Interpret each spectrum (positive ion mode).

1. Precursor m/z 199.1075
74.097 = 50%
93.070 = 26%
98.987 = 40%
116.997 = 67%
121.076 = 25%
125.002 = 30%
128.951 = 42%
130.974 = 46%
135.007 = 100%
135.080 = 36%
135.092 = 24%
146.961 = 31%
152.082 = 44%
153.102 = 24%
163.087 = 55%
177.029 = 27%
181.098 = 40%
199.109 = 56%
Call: The ion is C9H15N2O3+. Another ion of the same compound would help confirm this. Much of the strong signal is not assigned to this ion. It comes off at 308 s.

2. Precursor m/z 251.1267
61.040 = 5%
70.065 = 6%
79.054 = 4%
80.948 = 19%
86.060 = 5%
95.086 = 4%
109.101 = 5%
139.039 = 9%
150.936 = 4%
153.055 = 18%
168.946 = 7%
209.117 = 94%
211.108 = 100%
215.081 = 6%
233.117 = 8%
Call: Ion formula probably C14H19O4+. Much of the strong signal is not assigned to this ion. It comes off at 309 s.

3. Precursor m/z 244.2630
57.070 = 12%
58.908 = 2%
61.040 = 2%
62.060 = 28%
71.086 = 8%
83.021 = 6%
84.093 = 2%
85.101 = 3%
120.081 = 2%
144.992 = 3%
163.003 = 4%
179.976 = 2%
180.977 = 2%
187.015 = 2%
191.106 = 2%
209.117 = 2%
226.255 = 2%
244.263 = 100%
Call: Ion C15H34NO+, likely [M+H]+ of C15H33NO; structure open. Confidence 0.88. It comes off at 310 s.
Ranked candidates for C15H33NO [M+H]+: 0.34 2-(tridecan-2-ylamino)ethanol, CCCCCCCCCCCC(C)NCCO | 0.06 2-tridecoxyethanamine, CCCCCCCCCCCCCOCCN | 0.60 other
Assigned peaks: m/z 244.263 precursor | m/z 85.101 C6H13+ (C9H21NO lost) | m/z 71.086 C5H11+ (C10H23NO lost) | m/z 62.060 C2H8NO+ (C13H26 lost) | m/z 57.070 C4H9+ (C11H25NO lost)

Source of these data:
Organism: Homo sapiens
Mass spectrometer: Q Exactive
Preparation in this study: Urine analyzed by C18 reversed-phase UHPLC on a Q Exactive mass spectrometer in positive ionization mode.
Material: urine
Method: C18 RP-UHPLC positive mode, Q Exactive
Clinical group: type 1 diabetes
Study: SEED Grants - - Urine
Repository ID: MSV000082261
